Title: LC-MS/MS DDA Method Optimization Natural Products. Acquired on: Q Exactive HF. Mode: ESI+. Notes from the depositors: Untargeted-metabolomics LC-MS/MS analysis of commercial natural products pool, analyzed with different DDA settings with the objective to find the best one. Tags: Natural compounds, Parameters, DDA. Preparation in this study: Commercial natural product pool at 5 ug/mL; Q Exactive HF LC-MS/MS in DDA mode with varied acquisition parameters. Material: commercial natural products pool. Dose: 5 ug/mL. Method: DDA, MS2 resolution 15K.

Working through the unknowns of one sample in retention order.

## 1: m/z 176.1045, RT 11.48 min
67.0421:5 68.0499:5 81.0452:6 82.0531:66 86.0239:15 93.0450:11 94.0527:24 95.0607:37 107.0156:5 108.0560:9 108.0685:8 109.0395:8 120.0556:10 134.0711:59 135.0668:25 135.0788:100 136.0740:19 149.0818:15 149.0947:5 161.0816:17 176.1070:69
Fragments with one fitting formula: 135.0668 C6H7N4+, 134.0711 C7H8N3+, 120.0556 C6H6N3+, 108.0560 C5H6N3+, 86.0239 C3H4NO2+, 68.0499 C4H6N+. Formula: undetermined. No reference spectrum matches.

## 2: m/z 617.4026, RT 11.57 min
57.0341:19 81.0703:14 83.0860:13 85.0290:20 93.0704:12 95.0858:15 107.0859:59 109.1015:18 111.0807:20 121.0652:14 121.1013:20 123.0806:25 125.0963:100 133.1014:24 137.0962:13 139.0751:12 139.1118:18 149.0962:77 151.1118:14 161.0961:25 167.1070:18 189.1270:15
Main product ions: 149.0962 C10H13O+, 125.0963 C8H13O+, 107.0859 C8H11+. Ion formula probably C36H57O8+.

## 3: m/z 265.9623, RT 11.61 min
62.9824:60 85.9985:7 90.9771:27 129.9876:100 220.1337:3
Reads as inorganic or metal-containing ion.

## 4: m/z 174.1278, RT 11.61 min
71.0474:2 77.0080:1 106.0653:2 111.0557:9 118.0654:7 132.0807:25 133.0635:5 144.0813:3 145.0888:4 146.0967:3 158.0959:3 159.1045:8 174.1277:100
Precursor loses C2H4 to 146.0967, C3H6 to 132.0807, C4H8 to 118.0654. Fragment formulas: 146.0967 C10H12N+, 144.0813 C10H10N+, 132.0807 C9H10N+, 118.0654 C8H8N+. Likely 2,2,4-Trimethyl-1,2-dihydroquinoline, CC1=CC(C)(C)Nc2ccccc21 (C12H15N, [M+H]+). Likely class: Quinolines and derivatives.
Ranked candidates for C12H15N [M+H]+: 2,2,4-Trimethyl-1,2-dihydroquinoline, CC1=CC(C)(C)Nc2ccccc21: 84% | something else: 16%

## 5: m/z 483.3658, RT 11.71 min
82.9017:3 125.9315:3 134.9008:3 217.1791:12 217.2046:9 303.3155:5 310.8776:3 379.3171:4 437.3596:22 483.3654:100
Precursor loses CH2O2 to 437.3596. Ion formula probably C26H52NaO6+. A better scan would help confirm this.

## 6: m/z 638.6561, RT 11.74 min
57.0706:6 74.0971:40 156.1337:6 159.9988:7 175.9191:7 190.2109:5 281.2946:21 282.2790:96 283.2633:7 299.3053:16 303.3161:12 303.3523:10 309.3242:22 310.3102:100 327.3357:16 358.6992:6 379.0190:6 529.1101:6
Fragments with one fitting formula: 74.0971 C4H12N+, 57.0706 C4H9+. Tentative formulas, best first: C40H84N3O2+ 0.40. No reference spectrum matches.

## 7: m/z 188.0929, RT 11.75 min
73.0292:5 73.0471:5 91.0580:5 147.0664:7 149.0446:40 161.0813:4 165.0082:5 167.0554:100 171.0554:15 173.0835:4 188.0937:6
Reads as siloxane background ion.

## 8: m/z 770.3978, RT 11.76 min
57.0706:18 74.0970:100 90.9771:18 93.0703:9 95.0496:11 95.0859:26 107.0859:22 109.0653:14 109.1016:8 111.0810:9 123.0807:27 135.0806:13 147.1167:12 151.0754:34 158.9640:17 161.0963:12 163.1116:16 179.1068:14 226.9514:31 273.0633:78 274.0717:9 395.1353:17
Fragments with one fitting formula: 147.1167 C11H15+, 135.0806 C9H11O+, 123.0807 C8H11O+, 109.0653 C7H9O+, 107.0859 C8H11+, 95.0859 C7H11+, 95.0496 C6H7O+, 74.0970 C4H12N+. Formula: undetermined. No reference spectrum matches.

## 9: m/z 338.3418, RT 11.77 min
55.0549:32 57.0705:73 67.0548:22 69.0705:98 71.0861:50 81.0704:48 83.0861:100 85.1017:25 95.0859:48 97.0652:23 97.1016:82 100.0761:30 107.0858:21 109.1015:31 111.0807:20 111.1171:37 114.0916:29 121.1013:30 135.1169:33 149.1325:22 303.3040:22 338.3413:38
Precursor loses H2O + NH3 to 303.3040. Fragment formulas: 97.1016 C7H13+, 83.0861 C6H11+, 69.0705 C5H9+, 57.0705 C4H9+. C22H44NO+; most likely C22H43NO as [M+H]+. No structure assigned. Likely class: Fatty Acyls.

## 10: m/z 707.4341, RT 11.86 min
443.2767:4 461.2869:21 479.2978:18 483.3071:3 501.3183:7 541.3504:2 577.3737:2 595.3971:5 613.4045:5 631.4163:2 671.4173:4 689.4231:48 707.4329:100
Precursor loses H2O to 689.4231. Main product ions: 689.4231 C37H62NaO10+, 501.3183 C28H46NaO6+, 483.3071 C28H44NaO5+, 479.2978 C25H44NaO7+, 461.2869 C25H42NaO6+, 443.2767 C25H40NaO5+. C37H64NaO11+; most likely C37H64O11 as [M+Na]+. No structure assigned. Likely class: Fatty Acyls.
Ranked candidates for C37H64O11 [M+Na]+: CCC(C(=O)O)C(OC)C(C)C1OC2(CCC(C)(C3CCC(CC)(C4OC(C5OC(O)(CO)C(C)CC5C)CC4C)O3)O2)CC(O)C1C: 24% | CCC1(C2OC(C3OC(O)(CO)C(C)CC3C)CC2C)CCC(C2(C)CCC3(CC(O)C(C)C(C(C)C(CCCC(=O)O)OC)O3)O2)O1: 6% | CCC1(C2OC(C3OC(O)(CO)C(C)CC3C)CC2C)CCC(C2(C)CCC3(CC(O)C(C)C(C(C)C(OC)C(C)C(=O)OC)O3)O2)O1: 6% | CCC1(C2CCC(CC)(C3OC(C4OC(O)(CO)C(C)CC4C)CC3C)O2)CCC2(CC(O)C(C)C(C(C)C(OC)C(C)C(=O)O)O2)O1: 5% | Kijimicin, CCC(O)C1(C)CC(C)C(O)(C2CC(C)C(C3(C)CCC(C4CCC5(O4)OC(C(C)C(OC)C(C)C(=O)O)C(C)C(OC)C5C)O3)O2)O1: 4% | something else: 55%

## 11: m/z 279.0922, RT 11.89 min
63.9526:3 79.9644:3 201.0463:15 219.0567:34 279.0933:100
Precursor loses C6H6 to 201.0463. Ion formula probably C18H16OP+. A better scan would help confirm this.

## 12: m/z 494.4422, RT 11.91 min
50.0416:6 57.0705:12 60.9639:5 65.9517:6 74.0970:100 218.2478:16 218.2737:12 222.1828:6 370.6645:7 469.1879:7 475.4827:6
Fragments with one fitting formula: 74.0970 C4H12N+, 57.0705 C4H9+. Formula: undetermined. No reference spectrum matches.

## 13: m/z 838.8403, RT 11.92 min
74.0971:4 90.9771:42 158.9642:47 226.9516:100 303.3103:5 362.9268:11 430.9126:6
Likely salt cluster ion: C12H8O20F6Na11+. A better scan would help confirm this.

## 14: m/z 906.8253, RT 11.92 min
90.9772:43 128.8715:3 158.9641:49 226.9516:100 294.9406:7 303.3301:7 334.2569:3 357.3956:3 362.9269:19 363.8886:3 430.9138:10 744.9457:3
Likely salt cluster ion: C13H13O26Na14+. A better scan would help confirm this.

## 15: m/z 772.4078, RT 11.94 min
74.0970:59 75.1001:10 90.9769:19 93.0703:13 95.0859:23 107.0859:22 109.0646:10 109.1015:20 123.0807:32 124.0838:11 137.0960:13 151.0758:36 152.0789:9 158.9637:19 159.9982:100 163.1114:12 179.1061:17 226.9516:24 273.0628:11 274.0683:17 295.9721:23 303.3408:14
Fragments with one fitting formula: 151.0758 C9H11O2+, 137.0960 C9H13O+, 123.0807 C8H11O+, 109.1015 C8H13+, 107.0859 C8H11+, 95.0859 C7H11+, 93.0703 C7H9+, 74.0970 C4H12N+. Formula: undetermined. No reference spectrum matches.

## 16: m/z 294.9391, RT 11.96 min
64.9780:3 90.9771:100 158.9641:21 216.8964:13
Reads as inorganic or metal-containing ion.

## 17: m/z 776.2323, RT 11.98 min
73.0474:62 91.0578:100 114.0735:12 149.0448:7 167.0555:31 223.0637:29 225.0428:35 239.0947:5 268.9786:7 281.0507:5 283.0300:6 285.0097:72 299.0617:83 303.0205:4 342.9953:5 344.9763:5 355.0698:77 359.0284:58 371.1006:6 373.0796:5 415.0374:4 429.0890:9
Reads as siloxane background ion.

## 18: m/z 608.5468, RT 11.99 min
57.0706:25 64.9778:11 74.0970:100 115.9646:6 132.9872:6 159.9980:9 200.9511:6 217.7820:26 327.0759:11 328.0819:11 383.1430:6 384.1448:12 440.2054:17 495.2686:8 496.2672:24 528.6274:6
Fragments with one fitting formula: 74.0970 C4H12N+, 57.0706 C4H9+. Formula: undetermined. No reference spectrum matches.

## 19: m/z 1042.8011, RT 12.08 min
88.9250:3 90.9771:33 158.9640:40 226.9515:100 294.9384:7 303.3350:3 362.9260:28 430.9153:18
Likely salt cluster ion: C15H11O26F6Na14+.

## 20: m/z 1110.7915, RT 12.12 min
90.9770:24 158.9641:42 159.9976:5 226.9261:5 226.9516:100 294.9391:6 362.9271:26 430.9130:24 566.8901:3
Likely salt cluster ion: C16H12O28F6Na15+.

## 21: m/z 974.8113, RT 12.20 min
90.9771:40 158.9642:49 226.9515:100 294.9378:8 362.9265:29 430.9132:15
Likely salt cluster ion: C14H10O24F6Na13+.

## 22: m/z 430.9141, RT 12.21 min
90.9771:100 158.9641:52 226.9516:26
Likely salt cluster ion: C6H6O12Na7+.
